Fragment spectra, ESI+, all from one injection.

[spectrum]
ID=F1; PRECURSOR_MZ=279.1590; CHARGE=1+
> 95.0854 = 12 = C7H11+
> 109.1009 = 9 = C8H13+
> 123.1165 = 7 = C9H15+
> 135.1170 = 5 = C10H15+
> 137.0960 = 3
> 137.1327 = 6 = C10H17+
> 147.1168 = 3
> 149.0235 = 100 = C8H5O3+
> 149.1337 = 4
> 151.1492 = 2
> 162.9288 = 4
> 173.1331 = 3
> 177.1278 = 3
> 195.1385 = 3
> 209.1541 = 3
> 220.8921 = 2
> 220.9706 = 7
> 223.0754 = 3
> 243.2114 = 3
> 252.9289 = 8
> 261.2220 = 7
> 262.1808 = 12
Likely formula C16H22O4 ([M+H]+, ion C16H23O4+). Class: Benzene and substituted derivatives. It comes off at 289 s.
Candidates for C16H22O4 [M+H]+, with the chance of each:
0.30 Dibutyl phthalate, CCCCOC(=O)c1ccccc1C(=O)OCCCC
0.07 Diisobutyl phthalate, CC(C)COC(=O)c1ccccc1C(=O)OCC(C)C
0.05 MEHP, CCCCC(CC)COC(=O)c1ccccc1C(=O)O
0.58 something else

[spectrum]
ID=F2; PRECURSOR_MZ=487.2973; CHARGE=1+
> 319.1094 = 18 = C17H20O4P+
> 371.1629 = 7
> 375.1719 = 100 = C21H28O4P+
> 431.2345 = 14 = C25H36O4P+ (loss of C4H8)
> 469.3303 = 2
[M+H]+ of C29H43O4P; best candidate, uncertain: CC(C)(C)c1cc2c(c(C(C)(C)C)c1)OP(=O)(O)Oc1c(cc(C(C)(C)C)cc1C(C)(C)C)C2. Class: Organic phosphoric acids and derivatives. It comes off at 324 s.
Candidates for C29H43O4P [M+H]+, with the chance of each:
0.52 CC(C)(C)c1cc2c(c(C(C)(C)C)c1)OP(=O)(O)Oc1c(cc(C(C)(C)C)cc1C(C)(C)C)C2
0.48 something else

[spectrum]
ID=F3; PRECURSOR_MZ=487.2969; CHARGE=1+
> 319.1099 = 18 = C17H20O4P+
> 371.1635 = 4
> 375.1723 = 100 = C21H28O4P+
> 431.2352 = 17 = C25H36O4P+ (loss of C4H8)
[M+H]+ of C29H43O4P; best candidate, uncertain: CC(C)(C)c1cc2c(c(C(C)(C)C)c1)OP(=O)(O)Oc1c(cc(C(C)(C)C)cc1C(C)(C)C)C2. Class: Organic phosphoric acids and derivatives. It comes off at 335 s.
Candidates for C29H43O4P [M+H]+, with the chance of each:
0.52 CC(C)(C)c1cc2c(c(C(C)(C)C)c1)OP(=O)(O)Oc1c(cc(C(C)(C)C)cc1C(C)(C)C)C2
0.48 something else

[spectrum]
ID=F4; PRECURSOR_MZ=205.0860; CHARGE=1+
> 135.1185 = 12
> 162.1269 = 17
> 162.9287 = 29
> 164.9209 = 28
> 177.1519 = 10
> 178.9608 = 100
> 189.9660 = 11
Reads as inorganic or metal-containing ion. It comes off at 295 s.

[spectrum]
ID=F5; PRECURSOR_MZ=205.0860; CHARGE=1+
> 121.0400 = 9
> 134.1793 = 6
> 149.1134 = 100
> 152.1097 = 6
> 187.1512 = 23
Best ion formula, uncertain: C12H13O3+. A better scan would help confirm this. Some main peaks are unassigned, so the spectrum may be mixed. It comes off at 284 s.

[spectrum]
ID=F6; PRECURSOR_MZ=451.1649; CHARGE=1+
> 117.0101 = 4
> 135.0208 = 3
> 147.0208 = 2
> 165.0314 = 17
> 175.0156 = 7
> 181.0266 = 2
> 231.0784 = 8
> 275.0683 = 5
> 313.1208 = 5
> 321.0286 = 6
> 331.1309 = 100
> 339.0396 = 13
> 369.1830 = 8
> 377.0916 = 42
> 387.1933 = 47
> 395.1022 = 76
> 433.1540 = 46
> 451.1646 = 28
Neutral losses: C4H8 to 395.1022. Tentative formulas, best first: C19H33O8P2+, score 0.14. It comes off at 306 s.

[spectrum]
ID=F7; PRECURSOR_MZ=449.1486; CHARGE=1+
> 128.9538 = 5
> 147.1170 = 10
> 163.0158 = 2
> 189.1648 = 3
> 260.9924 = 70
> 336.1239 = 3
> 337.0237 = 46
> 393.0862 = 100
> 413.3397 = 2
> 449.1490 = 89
Neutral losses: C4H8 to 393.0862. Small ions: 147.1170 C11H15+. Tentative formulas, best first: C19H31O8P2+, score 0.35; C20H25N4O6S+, score 0.21. It comes off at 297 s.

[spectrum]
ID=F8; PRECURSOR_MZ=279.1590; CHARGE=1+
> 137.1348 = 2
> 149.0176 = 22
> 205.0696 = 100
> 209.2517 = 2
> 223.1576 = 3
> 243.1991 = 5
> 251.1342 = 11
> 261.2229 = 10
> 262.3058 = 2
Composition C16H23O4+; not identified further. A better scan would help confirm this. Some main peaks are unassigned, so the spectrum may be mixed. It comes off at 279 s.

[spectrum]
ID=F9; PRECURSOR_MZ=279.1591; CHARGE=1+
> 95.0853 = 5 = C7H11+
> 109.1009 = 6 = C8H13+
> 121.1010 = 2
> 123.1166 = 5 = C9H15+
> 135.1176 = 2
> 137.1324 = 3
> 149.0233 = 100 = C8H5O3+
> 149.1331 = 3
> 162.9276 = 2
> 173.1320 = 2
> 220.9705 = 4
> 252.9285 = 6
> 253.9621 = 2
> 261.2207 = 6
> 262.1799 = 9
Likely formula C16H22O4 ([M+H]+, ion C16H23O4+). Class: Benzene and substituted derivatives. It comes off at 315 s.
Candidates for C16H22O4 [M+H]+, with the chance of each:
0.30 Dibutyl phthalate, CCCCOC(=O)c1ccccc1C(=O)OCCCC
0.07 Diisobutyl phthalate, CC(C)COC(=O)c1ccccc1C(=O)OCC(C)C
0.05 MEHP, CCCCC(CC)COC(=O)c1ccccc1C(=O)O
0.58 something else

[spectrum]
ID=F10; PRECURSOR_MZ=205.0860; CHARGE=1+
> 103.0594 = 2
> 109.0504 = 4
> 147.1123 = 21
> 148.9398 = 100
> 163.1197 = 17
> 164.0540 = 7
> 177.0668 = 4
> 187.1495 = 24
Best ion formula, uncertain: C12H13O3+. A better scan would help confirm this. Some main peaks are unassigned, so the spectrum may be mixed. It comes off at 297 s.

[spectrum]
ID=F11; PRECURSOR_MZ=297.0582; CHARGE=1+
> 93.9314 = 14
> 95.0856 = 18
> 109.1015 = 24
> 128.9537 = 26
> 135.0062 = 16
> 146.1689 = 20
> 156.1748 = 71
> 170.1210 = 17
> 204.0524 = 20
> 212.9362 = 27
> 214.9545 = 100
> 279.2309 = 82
Neutral losses: C6H10O5 to 135.0062. Small ions: 95.0856 C7H11+. It comes off at 284 s.

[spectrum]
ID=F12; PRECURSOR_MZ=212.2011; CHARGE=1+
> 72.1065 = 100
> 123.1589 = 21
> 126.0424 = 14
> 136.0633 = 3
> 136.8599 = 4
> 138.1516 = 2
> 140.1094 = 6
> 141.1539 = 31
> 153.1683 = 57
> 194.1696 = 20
Best ion formula, uncertain: C13H26NO+. A better scan would help confirm this. Some main peaks are unassigned, so the spectrum may be mixed. It comes off at 333 s.

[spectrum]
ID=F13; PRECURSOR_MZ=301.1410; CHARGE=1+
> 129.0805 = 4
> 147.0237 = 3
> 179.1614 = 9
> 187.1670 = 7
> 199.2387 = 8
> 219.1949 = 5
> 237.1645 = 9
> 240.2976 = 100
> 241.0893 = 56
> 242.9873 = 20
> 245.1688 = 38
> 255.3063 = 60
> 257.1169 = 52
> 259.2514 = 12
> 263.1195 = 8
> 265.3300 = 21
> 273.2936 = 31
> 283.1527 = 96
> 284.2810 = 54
Composition C16H22NaO4+; not identified further. Another ion of the same compound would help confirm this. Some main peaks are unassigned, so the spectrum may be mixed. It comes off at 326 s.

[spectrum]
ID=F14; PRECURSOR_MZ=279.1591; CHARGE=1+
> 95.0853 = 7 = C7H11+
> 109.1009 = 4
> 123.1169 = 5 = C9H15+
> 135.1168 = 2
> 137.1327 = 3
> 149.0235 = 100 = C8H5O3+
> 149.1331 = 2
> 252.9291 = 4
> 261.2205 = 3
> 262.1810 = 8
Tentatively Dibutyl phthalate, CCCCOC(=O)c1ccccc1C(=O)OCCCC or a related isomer (C16H22O4, [M+H]+). Class: Benzene and substituted derivatives. It comes off at 330 s.
Candidates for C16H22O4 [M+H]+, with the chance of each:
0.50 Dibutyl phthalate, CCCCOC(=O)c1ccccc1C(=O)OCCCC
0.07 Diisobutyl phthalate, CC(C)COC(=O)c1ccccc1C(=O)OCC(C)C
0.05 MEHP, CCCCC(CC)COC(=O)c1ccccc1C(=O)O
0.38 something else

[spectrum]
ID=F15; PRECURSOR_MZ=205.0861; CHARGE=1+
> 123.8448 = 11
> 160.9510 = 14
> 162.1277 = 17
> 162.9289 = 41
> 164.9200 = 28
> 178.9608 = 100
Reads as inorganic or metal-containing ion. It comes off at 321 s.

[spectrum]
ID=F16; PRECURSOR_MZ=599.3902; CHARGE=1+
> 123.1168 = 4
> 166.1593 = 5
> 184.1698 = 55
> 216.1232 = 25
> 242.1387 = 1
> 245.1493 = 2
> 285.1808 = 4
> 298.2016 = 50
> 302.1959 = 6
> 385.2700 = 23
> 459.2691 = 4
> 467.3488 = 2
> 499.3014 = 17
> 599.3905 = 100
Small ions: 166.1593 C11H20N+, 123.1168 C9H15+. Tentative formulas, best first: C31H55N2O9+, score 0.23. It comes off at 270 s.

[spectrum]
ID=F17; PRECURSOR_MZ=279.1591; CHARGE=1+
> 95.0853 = 20 = C7H11+
> 109.1011 = 9 = C8H13+
> 121.1021 = 4 = C9H13+
> 123.1172 = 8 = C9H15+
> 135.1175 = 4 = C10H15+
> 137.0977 = 3
> 137.1325 = 8 = C10H17+
> 149.0235 = 100 = C8H5O3+
> 151.1485 = 4
> 159.1178 = 2
> 162.9290 = 5
> 170.9263 = 3
> 191.1439 = 3
> 195.1385 = 4
> 209.1537 = 4 = C13H21O2+ (loss of C3H2O2)
> 220.8876 = 3
> 220.9713 = 5
> 223.0741 = 3
> 252.9285 = 7
> 253.9626 = 3
> 261.2209 = 5
> 262.1807 = 11
Likely formula C16H22O4 ([M+H]+, ion C16H23O4+). Class: Benzene and substituted derivatives. It comes off at 263 s.
Candidates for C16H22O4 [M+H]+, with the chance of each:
0.30 Dibutyl phthalate, CCCCOC(=O)c1ccccc1C(=O)OCCCC
0.07 Diisobutyl phthalate, CC(C)COC(=O)c1ccccc1C(=O)OCC(C)C
0.05 MEHP, CCCCC(CC)COC(=O)c1ccccc1C(=O)O
0.58 something else

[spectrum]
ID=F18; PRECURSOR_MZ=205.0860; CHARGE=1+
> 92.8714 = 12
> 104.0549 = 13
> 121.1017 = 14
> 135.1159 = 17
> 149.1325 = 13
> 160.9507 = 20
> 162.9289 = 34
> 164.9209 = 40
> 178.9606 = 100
Reads as inorganic or metal-containing ion. It comes off at 282 s.

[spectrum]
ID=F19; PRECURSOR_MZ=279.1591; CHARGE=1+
> 95.0856 = 6 = C7H11+
> 109.1013 = 5 = C8H13+
> 123.1168 = 4 = C9H15+
> 127.0770 = 2
> 137.1327 = 4
> 149.0234 = 100 = C8H5O3+
> 209.1537 = 2
> 220.9711 = 2
> 261.2216 = 5
> 262.1791 = 6
Tentatively Dibutyl phthalate, CCCCOC(=O)c1ccccc1C(=O)OCCCC or a related isomer (C16H22O4, [M+H]+). Class: Benzene and substituted derivatives. It comes off at 342 s.
Candidates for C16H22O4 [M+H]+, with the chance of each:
0.50 Dibutyl phthalate, CCCCOC(=O)c1ccccc1C(=O)OCCCC
0.07 Diisobutyl phthalate, CC(C)COC(=O)c1ccccc1C(=O)OCC(C)C
0.05 MEHP, CCCCC(CC)COC(=O)c1ccccc1C(=O)O
0.38 something else

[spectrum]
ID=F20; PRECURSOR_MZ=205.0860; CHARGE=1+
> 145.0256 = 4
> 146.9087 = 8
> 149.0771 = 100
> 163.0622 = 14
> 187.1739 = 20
Best ion formula, uncertain: C12H13O3+. A better scan would help confirm this. Some main peaks are unassigned, so the spectrum may be mixed. It comes off at 273 s.

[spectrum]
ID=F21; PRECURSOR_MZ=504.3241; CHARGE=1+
> 128.9539 = 3
> 217.0984 = 4
> 319.1099 = 7 = C17H20O4P+
> 371.1636 = 5
> 375.1721 = 100 = C21H28O4P+
> 431.2350 = 66 = C25H36O4P+ (loss of C4H11N)
> 448.1736 = 5
> 459.3139 = 3
> 460.3199 = 2
> 487.2964 = 17 = C29H44O4P+ (loss of NH3)
Best ion formula, uncertain: C29H47NO4P+. It comes off at 323 s.
Candidates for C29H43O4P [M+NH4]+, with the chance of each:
0.47 CC(C)(C)c1cc2c(c(C(C)(C)C)c1)OP(=O)(O)Oc1c(cc(C(C)(C)C)cc1C(C)(C)C)C2
0.53 something else

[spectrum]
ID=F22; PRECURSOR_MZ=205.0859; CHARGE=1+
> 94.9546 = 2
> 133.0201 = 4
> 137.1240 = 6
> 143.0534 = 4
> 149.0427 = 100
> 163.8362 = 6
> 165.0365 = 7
Best ion formula, uncertain: C12H13O3+. A better scan would help confirm this. Some main peaks are unassigned, so the spectrum may be mixed. It comes off at 314 s.

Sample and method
Source: Homo sapiens
Mass spectrometer: LTQ Velos ETD
Method: LC-MS/MS lipidomics positive mode
Clinical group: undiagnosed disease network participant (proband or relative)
Material: blood plasma
Study: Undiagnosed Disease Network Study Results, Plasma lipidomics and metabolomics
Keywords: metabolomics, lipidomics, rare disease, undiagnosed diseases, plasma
